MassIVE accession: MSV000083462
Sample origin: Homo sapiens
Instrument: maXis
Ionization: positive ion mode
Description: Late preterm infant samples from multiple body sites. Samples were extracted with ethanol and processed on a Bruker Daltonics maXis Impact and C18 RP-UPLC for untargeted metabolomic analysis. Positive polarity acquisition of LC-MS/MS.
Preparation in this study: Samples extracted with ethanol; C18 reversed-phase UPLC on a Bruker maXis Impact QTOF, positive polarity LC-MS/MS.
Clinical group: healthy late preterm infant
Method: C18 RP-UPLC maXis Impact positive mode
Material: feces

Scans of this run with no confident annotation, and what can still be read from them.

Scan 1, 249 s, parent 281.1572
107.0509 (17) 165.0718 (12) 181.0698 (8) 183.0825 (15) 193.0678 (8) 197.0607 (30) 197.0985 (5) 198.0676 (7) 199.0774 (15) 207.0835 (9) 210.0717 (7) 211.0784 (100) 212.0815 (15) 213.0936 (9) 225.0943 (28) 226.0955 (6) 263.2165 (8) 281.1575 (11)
Likely formula C19H20O2 ([M+H]+, ion C19H21O2+).
Peak assignments: m/z 107.0509 C7H7O+; m/z 165.0718 C13H9+; m/z 183.0825 C13H11O+ loss of C6H10O; m/z 197.0607 C13H9O2+ loss of C6H12; m/z 197.0985 C14H13O+ loss of C5H8O; m/z 199.0774 C13H11O2+ loss of C6H10; m/z 211.0784 C14H11O2+ loss of C5H10; m/z 213.0936 C14H13O2+ loss of C5H8; m/z 225.0943 C15H13O2+ loss of C4H8; m/z 281.1575 precursor
Ranked candidates for C19H20O2 [M+H]+: Oc1ccc2cc1-c1cc(ccc1O)CCCC=CCC2 (in silico): 0.07; Oc1ccc2cc1Oc1ccc(cc1)CCCC=CCC2: 0.04; not listed: 0.89

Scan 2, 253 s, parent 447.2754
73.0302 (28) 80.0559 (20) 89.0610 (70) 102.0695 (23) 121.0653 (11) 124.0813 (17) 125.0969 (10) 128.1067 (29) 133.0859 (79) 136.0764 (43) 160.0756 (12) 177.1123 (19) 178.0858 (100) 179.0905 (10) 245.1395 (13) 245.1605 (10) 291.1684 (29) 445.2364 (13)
Tentative composition C26H39O6+. Another ion of the same compound would help confirm this.
Peak assignments: m/z 73.0302 C3H5O2+; m/z 121.0653 C8H9O+; m/z 125.0969 C8H13O+; m/z 245.1395 C12H21O5+

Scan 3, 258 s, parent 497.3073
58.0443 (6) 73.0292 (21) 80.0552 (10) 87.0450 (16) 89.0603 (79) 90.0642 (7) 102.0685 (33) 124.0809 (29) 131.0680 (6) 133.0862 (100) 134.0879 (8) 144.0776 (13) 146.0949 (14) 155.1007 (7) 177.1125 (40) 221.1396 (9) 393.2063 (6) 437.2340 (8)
Tentative composition C27H45O8+. This scan alone may not settle the call.
Peak assignments: m/z 73.0292 C3H5O2+; m/z 87.0450 C4H7O2+

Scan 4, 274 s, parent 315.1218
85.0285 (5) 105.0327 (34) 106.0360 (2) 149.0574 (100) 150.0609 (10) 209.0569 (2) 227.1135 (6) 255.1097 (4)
Tentative composition C18H19O5+. This scan alone may not settle the call. Much of the strong signal is not assigned to this ion.

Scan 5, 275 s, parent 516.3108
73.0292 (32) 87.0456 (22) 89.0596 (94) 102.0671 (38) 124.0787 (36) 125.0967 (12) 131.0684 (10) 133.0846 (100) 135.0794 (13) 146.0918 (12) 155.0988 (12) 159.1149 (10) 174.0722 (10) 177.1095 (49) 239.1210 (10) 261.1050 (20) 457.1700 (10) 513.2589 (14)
Tentative composition C26H47NO7P+. This scan alone may not settle the call.
Peak assignments: m/z 73.0292 C3H5O2+; m/z 87.0456 C4H7O2+; m/z 125.0967 C8H13O+; m/z 135.0794 C9H11O+

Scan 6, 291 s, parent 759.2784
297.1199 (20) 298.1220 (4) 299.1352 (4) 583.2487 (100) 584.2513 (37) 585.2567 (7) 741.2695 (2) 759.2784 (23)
Likely formula C39H42N4O12 ([M+H]+, ion C39H43N4O12+).

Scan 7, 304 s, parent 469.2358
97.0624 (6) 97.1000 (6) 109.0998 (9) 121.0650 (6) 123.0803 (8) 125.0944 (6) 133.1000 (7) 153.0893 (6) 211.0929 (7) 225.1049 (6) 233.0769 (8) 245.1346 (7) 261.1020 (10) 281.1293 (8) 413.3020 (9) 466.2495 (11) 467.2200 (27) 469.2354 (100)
Tentative composition C26H38KO5+. Another ion of the same compound would help confirm this.
Peak assignments: m/z 97.1000 C7H13+; m/z 109.0998 C8H13+; m/z 121.0650 C8H9O+; m/z 123.0803 C8H11O+; m/z 133.1000 C10H13+; m/z 225.1049 C14H18K+; m/z 233.0769 C8H18KO5+; m/z 245.1346 C19H17+; m/z 261.1020 C17H18K+; m/z 281.1293 C17H22KO+; m/z 469.2354 precursor

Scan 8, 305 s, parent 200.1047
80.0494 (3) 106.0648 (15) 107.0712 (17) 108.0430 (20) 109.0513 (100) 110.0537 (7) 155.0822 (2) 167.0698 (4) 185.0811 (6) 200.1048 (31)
Tentatively 3-(4-methylanilino)phenol, Cc1ccc(Nc2cccc(O)c2)cc1 or a related isomer (C13H13NO, [M+H]+). Class: Benzene and substituted derivatives.
Peak assignments: m/z 106.0648 C7H8N+ loss of C6H6O; m/z 108.0430 C6H6NO+ loss of C7H8

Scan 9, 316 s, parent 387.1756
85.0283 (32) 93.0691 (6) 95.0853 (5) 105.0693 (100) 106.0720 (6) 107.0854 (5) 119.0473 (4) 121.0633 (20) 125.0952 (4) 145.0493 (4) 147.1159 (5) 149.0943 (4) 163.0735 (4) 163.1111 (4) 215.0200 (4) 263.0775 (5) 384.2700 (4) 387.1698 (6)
Likely formula C21H26N2O3S ([M+H]+, ion C21H27N2O3S+). This scan alone may not settle the call.
Peak assignments: m/z 85.0283 C4H5O2+; m/z 93.0691 C7H9+; m/z 95.0853 C7H11+; m/z 105.0693 C8H9+; m/z 107.0854 C8H11+; m/z 119.0473 C3H7N2O3+; m/z 121.0633 C8H9O+; m/z 125.0952 C8H13O+; m/z 147.1159 C11H15+; m/z 163.1111 C11H15O+

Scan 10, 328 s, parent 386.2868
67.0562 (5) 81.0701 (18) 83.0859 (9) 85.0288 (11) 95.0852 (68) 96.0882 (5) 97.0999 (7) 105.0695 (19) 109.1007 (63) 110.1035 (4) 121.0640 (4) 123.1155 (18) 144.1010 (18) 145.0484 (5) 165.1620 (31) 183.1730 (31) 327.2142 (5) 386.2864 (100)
Likely formula C21H39NO5 ([M+H]+, ion C21H40NO5+).
Peak assignments: m/z 67.0562 C5H7+; m/z 81.0701 C6H9+; m/z 83.0859 C6H11+; m/z 85.0288 C4H5O2+; m/z 95.0852 C7H11+; m/z 97.0999 C7H13+; m/z 105.0695 C8H9+; m/z 109.1007 C8H13+; m/z 121.0640 C8H9O+; m/z 123.1155 C9H15+; m/z 144.1010 C7H14NO2+; m/z 145.0484 C6H9O4+; m/z 183.1730 C12H23O+; m/z 327.2142 C18H31O5+ loss of C3H9N

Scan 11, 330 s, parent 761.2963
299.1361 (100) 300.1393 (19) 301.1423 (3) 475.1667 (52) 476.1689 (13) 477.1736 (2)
Tentatively Bilirubin glucuronide, C=CC1=C(C)C(=Cc2[nH]c(Cc3[nH]c(C=C4NC(=O)C(C)=C4C=C)c(C)c3CCC(=O)O)c(CCC(=O)OC3OC(C(=O)O)C(O)C(O)C3O)c2C)NC1=O or a related isomer (C39H44N4O12, [M+H]+). Class: Tetrapyrroles and derivatives.
Ranked candidates for C39H44N4O12 [M+H]+: Bilirubin glucuronide, C=CC1=C(C)C(=Cc2[nH]c(Cc3[nH]c(C=C4NC(=O)C(C)=C4C=C)c(C)c3CCC(=O)O)c(CCC(=O)OC3OC(C(=O)O)C(O)C(O)C3O)c2C)NC1=O: 0.23; mono(glucosyluronic acid)bilirubin, C=CC1=C(C)C(=Cc2[nH]c(Cc3[nH]c(C=C4NC(=O)C(C)=C4C=C)c(C)c3CCC(=O)OC3OC(C(=O)O)C(O)C(O)C3O)c(CCC(=O)O)c2C)NC1=O: 0.21; C=CC1=C(C)C(=Cc2[nH]c(Cc3[nH]c(C=C4NC(=O)C(C)=C4C=C)c(C)c3CCC(=O)O)c(CCC(=O)OC3C(O)C(O)OC(C(=O)O)C3O)c2C)NC1=O: 0.03; C=CC1=C(C)C(=Cc2[nH]c(Cc3[nH]c(C=C4NC(=O)C(C)=C4C=C)c(C)c3CCC(=O)O)c(CCC(=O)OC3C(O)OC(C(=O)O)C(O)C3O)c2C)NC1=O: 0.03; not listed: 0.50

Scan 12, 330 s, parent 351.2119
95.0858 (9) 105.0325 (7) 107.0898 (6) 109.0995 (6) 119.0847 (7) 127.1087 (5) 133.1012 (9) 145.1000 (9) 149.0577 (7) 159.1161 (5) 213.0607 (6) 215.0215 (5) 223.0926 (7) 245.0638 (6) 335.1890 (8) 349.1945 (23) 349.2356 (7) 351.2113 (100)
Tentative composition C18H32NaO5+. This scan alone may not settle the call.

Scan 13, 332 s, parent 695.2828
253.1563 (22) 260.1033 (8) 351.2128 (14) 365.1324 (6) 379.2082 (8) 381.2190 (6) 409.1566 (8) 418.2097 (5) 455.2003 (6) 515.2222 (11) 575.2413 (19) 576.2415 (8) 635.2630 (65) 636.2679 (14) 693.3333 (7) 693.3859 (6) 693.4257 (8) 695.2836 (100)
Tentative composition C32H48NaO15+.
Peak assignments: m/z 409.1566 C13H29O14+; m/z 455.2003 C24H32NaO7+; m/z 515.2222 C26H36NaO9+; m/z 635.2630 C30H44NaO13+ loss of C2H4O2; m/z 695.2836 precursor

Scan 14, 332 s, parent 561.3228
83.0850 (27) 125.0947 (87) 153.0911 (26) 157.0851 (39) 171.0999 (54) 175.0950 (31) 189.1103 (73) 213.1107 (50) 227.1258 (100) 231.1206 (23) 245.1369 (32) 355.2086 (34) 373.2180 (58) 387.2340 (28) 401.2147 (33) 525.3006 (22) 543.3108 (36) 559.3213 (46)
Tentative composition C28H49O11+. This scan alone may not settle the call.
Peak assignments: m/z 83.0850 C6H11+; m/z 125.0947 C8H13O+; m/z 153.0911 C9H13O2+; m/z 157.0851 C8H13O3+; m/z 175.0950 C8H15O4+; m/z 213.1107 C11H17O4+; m/z 227.1258 C12H19O4+; m/z 231.1206 C11H19O5+; m/z 245.1369 C12H21O5+; m/z 355.2086 C19H31O6+; m/z 401.2147 C20H33O8+

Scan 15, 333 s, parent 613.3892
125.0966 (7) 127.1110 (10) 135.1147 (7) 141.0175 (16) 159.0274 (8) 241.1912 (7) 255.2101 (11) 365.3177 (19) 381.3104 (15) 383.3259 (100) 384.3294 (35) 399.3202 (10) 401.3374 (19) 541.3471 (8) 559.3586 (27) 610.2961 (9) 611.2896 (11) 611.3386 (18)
Tentative composition C33H57O10+. Much of the strong signal is not assigned to this ion.

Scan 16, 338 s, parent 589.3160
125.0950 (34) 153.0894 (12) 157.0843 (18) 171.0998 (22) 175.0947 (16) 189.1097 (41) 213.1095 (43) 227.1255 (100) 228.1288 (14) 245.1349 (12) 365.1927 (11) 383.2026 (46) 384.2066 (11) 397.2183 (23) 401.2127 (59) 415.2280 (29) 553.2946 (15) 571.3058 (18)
Ion formula C29H49O12+; adduct and structure open. Much of the strong signal is not assigned to this ion.

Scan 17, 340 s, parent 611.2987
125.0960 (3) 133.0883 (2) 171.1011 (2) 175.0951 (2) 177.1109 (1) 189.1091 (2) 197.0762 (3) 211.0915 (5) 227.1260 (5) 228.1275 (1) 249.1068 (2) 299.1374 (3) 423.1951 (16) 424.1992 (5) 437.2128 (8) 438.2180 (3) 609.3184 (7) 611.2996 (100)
Tentative composition C29H48NaO12+.
Peak assignments: m/z 125.0960 C8H13O+; m/z 175.0951 C8H15O4+; m/z 177.1109 C8H17O4+; m/z 299.1374 C11H23O9+; m/z 423.1951 C20H32NaO8+; m/z 437.2128 C21H34NaO8+; m/z 611.2996 precursor

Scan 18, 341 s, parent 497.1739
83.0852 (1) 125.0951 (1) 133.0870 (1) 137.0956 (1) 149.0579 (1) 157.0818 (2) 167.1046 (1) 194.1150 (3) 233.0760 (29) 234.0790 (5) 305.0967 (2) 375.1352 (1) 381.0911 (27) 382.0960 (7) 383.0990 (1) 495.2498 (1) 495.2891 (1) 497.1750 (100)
Likely formula C25H30O9 ([M+Na]+, ion C25H30NaO9+).

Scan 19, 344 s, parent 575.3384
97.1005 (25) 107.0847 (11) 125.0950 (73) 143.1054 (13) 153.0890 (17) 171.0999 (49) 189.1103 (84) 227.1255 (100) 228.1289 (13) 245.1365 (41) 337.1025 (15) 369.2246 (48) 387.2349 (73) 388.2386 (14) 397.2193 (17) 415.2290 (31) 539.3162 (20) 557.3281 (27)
Tentative composition C29H51O11+. This scan alone may not settle the call.
Peak assignments: m/z 97.1005 C7H13+; m/z 107.0847 C8H11+; m/z 125.0950 C8H13O+; m/z 143.1054 C8H15O2+; m/z 189.1103 C9H17O4+; m/z 245.1365 C12H21O5+; m/z 369.2246 C20H33O6+; m/z 387.2349 C20H35O7+; m/z 397.2193 C21H33O7+; m/z 415.2290 C21H35O8+; m/z 557.3281 C29H49O10+ loss of H2O

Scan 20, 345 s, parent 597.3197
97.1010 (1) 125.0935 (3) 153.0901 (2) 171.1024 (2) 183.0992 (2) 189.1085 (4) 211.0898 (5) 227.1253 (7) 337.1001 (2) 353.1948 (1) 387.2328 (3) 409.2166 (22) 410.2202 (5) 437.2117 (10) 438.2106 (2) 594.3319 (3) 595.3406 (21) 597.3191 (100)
Tentative composition C29H50NaO11+.
Peak assignments: m/z 97.1010 C7H13+; m/z 125.0935 C6H14NaO+; m/z 171.1024 C9H15O3+; m/z 183.0992 C8H16NaO3+; m/z 227.1253 C10H20NaO4+; m/z 387.2328 C18H36NaO7+; m/z 409.2166 C20H34NaO7+; m/z 437.2117 C21H34NaO8+; m/z 597.3191 precursor

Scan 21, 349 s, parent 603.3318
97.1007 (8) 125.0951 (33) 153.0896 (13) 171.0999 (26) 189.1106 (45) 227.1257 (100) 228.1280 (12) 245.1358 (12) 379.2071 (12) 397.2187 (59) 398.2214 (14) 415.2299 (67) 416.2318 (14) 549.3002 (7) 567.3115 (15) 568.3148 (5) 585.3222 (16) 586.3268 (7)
Tentative composition C30H49O12+. The selected precursor is its M+2 isotope peak.

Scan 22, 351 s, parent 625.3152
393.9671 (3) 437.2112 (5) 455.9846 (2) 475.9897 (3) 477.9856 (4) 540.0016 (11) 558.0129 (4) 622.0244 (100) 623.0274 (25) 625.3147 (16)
Tentative composition C30H50NaO12+. This scan alone may not settle the call. Much of the strong signal is not assigned to this ion.

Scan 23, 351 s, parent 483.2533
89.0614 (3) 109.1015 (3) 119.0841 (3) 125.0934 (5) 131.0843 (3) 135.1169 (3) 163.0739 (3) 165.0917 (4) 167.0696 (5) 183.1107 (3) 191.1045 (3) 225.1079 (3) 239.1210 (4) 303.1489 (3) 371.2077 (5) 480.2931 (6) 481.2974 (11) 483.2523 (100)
Tentative composition C23H40NaO9+. This scan alone may not settle the call.
Peak assignments: m/z 89.0614 C4H9O2+; m/z 109.1015 C8H13+; m/z 125.0934 C6H14NaO+; m/z 135.1169 C10H15+; m/z 165.0917 C10H13O2+; m/z 191.1045 C10H16NaO2+; m/z 225.1079 C10H18NaO4+; m/z 483.2523 precursor

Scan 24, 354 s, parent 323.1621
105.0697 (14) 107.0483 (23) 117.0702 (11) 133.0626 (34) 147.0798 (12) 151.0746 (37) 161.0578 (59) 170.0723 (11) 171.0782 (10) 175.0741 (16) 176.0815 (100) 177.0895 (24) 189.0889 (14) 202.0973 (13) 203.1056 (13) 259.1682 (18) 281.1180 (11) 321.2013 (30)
Tentative composition C21H23O3+. This scan alone may not settle the call.

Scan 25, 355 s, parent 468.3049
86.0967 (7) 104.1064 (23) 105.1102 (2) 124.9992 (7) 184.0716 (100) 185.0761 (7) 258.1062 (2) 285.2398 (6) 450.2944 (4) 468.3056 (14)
Tentative composition C22H47NO7P+. This scan alone may not settle the call.
Peak assignments: m/z 86.0967 C5H12N+; m/z 104.1064 C5H14NO+; m/z 124.9992 C2H6O4P+; m/z 184.0716 C5H15NO4P+; m/z 285.2398 C17H33O3+; m/z 468.3056 precursor
